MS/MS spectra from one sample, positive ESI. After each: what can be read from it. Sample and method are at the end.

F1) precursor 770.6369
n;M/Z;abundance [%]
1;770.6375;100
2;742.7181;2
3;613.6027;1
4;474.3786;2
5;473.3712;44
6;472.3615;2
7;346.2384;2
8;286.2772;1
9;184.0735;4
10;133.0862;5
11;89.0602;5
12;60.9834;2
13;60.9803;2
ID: Fragments with one fitting formula: 133.0862 C6H13O3+, 89.0602 C4H9O2+. No confident formula. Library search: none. RT 302 s.

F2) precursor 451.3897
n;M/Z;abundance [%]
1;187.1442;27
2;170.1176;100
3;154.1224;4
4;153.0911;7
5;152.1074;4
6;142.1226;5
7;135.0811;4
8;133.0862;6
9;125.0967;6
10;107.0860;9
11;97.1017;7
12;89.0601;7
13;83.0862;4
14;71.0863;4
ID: Best ion formula, uncertain: C27H51N2O3+. RT 305 s.

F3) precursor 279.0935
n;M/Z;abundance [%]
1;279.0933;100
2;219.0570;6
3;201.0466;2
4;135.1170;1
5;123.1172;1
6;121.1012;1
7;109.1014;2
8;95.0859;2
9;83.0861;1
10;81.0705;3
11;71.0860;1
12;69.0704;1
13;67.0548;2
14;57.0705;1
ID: Losses from the precursor: C6H6 to 201.0466. Composition C18H16OP+; not identified further. RT 324 s.

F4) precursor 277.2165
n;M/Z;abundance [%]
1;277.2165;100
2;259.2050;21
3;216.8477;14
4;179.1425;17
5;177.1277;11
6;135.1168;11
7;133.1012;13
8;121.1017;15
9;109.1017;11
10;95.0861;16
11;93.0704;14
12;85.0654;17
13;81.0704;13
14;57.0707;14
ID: Composition C18H29O2+; not identified further. RT 329 s.

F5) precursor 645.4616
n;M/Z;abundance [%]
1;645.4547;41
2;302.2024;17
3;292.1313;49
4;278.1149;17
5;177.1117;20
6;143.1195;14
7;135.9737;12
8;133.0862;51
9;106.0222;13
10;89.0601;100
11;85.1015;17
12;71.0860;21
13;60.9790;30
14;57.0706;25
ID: Fragments with one fitting formula: 133.0862 C6H13O3+, 89.0601 C4H9O2+, 85.1015 C6H13+, 71.0860 C5H11+, 57.0706 C4H9+. Often a marker: 133.0862 (polyethylene glycol unit), 89.0601 (polyethylene glycol unit); isomers are possible. No confident formula. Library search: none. RT 329 s.

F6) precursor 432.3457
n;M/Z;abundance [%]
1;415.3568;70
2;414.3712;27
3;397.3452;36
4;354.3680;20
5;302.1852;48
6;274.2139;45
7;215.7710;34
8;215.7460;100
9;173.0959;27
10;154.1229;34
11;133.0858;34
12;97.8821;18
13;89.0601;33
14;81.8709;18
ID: Fragments with one fitting formula: 154.1229 C9H16NO+, 89.0601 C4H9O2+. Often a marker: 89.0601 (polyethylene glycol unit); isomers are possible. No confident formula. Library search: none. RT 341 s.

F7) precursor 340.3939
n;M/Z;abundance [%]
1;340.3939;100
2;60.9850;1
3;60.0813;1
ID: Best ion formula, uncertain: C23H50N+. RT 343 s.

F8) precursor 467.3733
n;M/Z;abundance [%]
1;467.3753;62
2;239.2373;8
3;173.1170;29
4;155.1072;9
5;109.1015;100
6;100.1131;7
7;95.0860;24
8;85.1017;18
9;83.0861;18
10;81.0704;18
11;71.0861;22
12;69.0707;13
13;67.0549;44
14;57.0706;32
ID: Best ion formula, uncertain: C28H51O5+. RT 357 s.

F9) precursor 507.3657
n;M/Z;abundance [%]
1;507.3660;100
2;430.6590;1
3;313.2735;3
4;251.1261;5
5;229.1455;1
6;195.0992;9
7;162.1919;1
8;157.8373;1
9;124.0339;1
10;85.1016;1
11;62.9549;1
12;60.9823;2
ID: Best ion formula, uncertain: C28H52NaO6+. RT 364 s.

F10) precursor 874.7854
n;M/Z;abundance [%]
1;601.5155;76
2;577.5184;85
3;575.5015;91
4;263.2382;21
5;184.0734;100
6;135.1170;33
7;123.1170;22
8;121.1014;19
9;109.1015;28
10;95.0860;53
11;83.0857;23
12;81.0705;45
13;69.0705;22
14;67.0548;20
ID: Fragments with one fitting formula: 135.1170 C10H15+, 109.1015 C8H13+, 95.0860 C7H11+, 83.0857 C6H11+, 81.0705 C6H9+. No confident formula. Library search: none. RT 367 s.

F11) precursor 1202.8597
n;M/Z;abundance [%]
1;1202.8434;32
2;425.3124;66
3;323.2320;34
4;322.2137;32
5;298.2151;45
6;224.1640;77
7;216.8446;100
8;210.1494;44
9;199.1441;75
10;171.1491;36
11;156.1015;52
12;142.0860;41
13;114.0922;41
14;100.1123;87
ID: Fragments with one fitting formula: 114.0922 C6H12NO+, 100.1123 C6H14N+. No confident formula. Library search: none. RT 369 s.

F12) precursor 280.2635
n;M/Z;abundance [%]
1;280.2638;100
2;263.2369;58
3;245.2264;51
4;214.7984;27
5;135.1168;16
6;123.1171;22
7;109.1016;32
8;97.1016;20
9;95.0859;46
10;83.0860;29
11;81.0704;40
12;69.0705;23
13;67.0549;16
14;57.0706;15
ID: Losses from the precursor: NH3 to 263.2369, H2O + NH3 to 245.2264. Composition C18H34NO+; not identified further. Likely class: Fatty Acyls. RT 376 s.

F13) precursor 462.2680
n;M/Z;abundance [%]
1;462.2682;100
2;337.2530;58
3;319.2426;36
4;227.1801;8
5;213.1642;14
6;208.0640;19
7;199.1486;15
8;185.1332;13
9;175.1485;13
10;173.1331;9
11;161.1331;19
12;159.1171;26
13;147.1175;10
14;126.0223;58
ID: Best ion formula, uncertain: C26H40NO4S+. RT 396 s.

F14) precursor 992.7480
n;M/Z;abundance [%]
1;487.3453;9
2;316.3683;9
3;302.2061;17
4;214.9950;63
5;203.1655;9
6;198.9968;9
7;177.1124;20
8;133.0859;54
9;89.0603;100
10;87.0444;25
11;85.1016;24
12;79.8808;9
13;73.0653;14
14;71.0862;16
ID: Ion C50H106NO17+, likely [M+NH4]+ of C50H102O17; structure open. RT 408 s.
Possible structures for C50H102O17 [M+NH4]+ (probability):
- CCCCCCCCCCCCCCCCCCOCCOCCOCCOCCOCCOCCOCCOCCOCCOCCOCCOCCOCCOCCOCCOCCO (0.50)
- CC(C)CCCCCCCCCCCCCCCOCCOCCOCCOCCOCCOCCOCCOCCOCCOCCOCCOCCOCCOCCOCCOCCO (0.08)
- none of these (0.42)

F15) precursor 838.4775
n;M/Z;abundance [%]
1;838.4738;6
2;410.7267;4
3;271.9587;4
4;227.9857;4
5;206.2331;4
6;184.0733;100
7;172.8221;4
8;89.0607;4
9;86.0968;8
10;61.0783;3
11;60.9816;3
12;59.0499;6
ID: Fragments with one fitting formula: 86.0968 C5H12N+, 59.0499 C3H7O+. No confident formula. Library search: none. The spectrum may be mixed. RT 412 s.

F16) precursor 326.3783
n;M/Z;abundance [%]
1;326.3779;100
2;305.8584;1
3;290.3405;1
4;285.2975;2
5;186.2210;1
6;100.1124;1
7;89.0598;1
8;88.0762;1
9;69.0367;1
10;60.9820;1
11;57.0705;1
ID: Best ion formula, uncertain: C22H48N+. RT 412 s.

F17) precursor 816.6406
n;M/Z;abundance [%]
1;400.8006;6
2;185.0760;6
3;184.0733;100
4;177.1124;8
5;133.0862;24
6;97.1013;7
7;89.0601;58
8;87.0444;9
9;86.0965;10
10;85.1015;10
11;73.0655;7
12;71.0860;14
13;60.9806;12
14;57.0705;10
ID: Fragments with one fitting formula: 133.0862 C6H13O3+, 89.0601 C4H9O2+, 85.1015 C6H13+, 71.0860 C5H11+, 57.0705 C4H9+. Often a marker: 133.0862 (polyethylene glycol unit), 89.0601 (polyethylene glycol unit); isomers are possible. No confident formula. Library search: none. RT 416 s.

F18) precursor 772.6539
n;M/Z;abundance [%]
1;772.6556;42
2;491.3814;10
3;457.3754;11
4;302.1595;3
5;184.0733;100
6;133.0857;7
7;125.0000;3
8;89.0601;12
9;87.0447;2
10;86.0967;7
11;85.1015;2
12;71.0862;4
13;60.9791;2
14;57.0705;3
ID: Fragments with one fitting formula: 89.0601 C4H9O2+, 86.0967 C5H12N+. No confident formula. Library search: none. The spectrum may be mixed. RT 421 s.

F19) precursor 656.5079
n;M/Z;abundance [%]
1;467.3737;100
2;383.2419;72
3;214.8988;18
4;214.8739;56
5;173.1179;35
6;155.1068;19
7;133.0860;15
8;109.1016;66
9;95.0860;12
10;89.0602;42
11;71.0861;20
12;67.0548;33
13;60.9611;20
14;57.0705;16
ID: Best ion formula, uncertain: C37H70NO8+. RT 423 s.

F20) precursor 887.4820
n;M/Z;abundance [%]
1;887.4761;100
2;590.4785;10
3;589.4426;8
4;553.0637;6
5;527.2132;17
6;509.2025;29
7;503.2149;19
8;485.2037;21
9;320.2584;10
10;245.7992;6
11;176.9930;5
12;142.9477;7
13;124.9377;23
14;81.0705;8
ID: Fragments with one fitting formula: 81.0705 C6H9+. No confident formula. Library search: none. RT 452 s.

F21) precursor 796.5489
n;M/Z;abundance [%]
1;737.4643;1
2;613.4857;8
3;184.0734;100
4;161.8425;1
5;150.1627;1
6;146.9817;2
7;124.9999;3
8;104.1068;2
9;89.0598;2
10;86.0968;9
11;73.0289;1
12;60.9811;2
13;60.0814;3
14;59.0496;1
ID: Best ion formula, uncertain: C42H80NNaO9P+. This ion alone may not settle the call. RT 468 s.

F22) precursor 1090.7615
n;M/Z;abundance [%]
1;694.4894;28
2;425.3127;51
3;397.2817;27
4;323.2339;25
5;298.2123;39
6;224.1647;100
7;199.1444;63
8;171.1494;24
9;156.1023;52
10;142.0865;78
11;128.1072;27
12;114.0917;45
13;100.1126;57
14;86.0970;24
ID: Ion C55H100N11O11+, likely [M+H]+ of C55H99N11O11; structure open. RT 476 s.
Possible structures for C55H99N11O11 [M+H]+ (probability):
- CCC1NC(=O)CN(C)C(=O)C(C(C)C)N(C)C(=O)C(CC(C)C)N(C)C(=O)C(CC(C)C)N(C)C(=O)C(C)NC(=O)C(C)NC(=O)C(CC(C)C)N(C)C(=O)C(C(C)C)NC(=O)C(CC(C)C)N(C)C(=O)CN(C)C1=O (0.17)
- none of these (0.83)

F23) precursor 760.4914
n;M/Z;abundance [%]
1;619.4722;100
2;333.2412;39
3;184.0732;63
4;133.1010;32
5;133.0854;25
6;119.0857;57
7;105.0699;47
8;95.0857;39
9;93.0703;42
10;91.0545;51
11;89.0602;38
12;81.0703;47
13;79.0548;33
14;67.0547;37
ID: Losses from the precursor: C2H8NO4P to 619.4722. Composition C43H71NO8P+; not identified further. RT 485 s.

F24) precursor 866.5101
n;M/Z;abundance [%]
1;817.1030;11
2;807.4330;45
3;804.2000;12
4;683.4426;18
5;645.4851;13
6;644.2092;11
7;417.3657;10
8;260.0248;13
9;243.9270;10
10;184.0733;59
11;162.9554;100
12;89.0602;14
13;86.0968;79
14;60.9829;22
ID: Likely the lipid PC 40:9 (C48H78NO8P, [M+K]+). This ion alone may not settle the call. RT 487 s.

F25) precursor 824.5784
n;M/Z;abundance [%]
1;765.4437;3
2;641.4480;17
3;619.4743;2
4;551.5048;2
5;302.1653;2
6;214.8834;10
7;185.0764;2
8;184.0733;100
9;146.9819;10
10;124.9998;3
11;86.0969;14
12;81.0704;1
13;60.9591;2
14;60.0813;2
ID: Likely the lipid PC 38:5;O (C46H82NO9P, [M+H]+). RT 494 s.

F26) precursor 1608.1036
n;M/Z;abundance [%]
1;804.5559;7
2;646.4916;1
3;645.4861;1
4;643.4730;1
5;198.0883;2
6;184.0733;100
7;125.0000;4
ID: Likely the lipid PC 38:7 (C46H78NO8P, [2M+H]+). This ion alone may not settle the call. RT 502 s.

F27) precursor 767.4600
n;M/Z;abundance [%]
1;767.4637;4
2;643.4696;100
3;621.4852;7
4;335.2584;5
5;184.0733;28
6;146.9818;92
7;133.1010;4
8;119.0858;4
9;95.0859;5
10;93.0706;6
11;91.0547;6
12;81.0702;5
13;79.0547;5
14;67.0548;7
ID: Fragments with one fitting formula: 93.0706 C7H9+, 91.0547 C7H7+, 67.0548 C5H7+. No confident formula. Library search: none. RT 503 s.

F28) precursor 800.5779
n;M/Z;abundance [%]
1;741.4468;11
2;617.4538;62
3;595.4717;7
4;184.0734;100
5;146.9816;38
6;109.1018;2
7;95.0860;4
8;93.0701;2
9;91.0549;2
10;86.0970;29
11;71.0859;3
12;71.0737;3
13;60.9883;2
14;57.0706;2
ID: Ion C44H83NO9P+, likely [M+H]+ of C44H82NO9P; structure open. Likely class: Glycerophospholipids. The spectrum may be mixed. RT 508 s.

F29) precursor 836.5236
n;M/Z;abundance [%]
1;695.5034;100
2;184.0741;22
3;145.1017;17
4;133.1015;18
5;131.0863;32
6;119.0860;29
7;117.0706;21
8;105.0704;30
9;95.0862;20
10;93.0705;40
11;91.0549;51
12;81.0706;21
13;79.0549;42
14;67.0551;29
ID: Composition C49H75NO8P+; not identified further. RT 511 s.

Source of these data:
Species: Mus musculus
Acquired on: Thermo Q Exactive HF-X Orbitrap
Preparation in this study: Flash-frozen liver crushed, extracted with water/methanol/MTBE with EquiSplash internal standard, reconstituted in IPA; RP C18 BEH LC, positive/negative switching, top 5 DDA on Q Exactive.
Study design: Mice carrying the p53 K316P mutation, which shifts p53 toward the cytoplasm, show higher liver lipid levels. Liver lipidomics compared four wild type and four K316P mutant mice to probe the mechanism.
Run details: genotype: wild type; material: liver; method: reversed phase C18 lipidomics, positive/negative switching; extract: water/methanol/MTBE liquid-liquid partition; strain: C57BL/6J
Dataset: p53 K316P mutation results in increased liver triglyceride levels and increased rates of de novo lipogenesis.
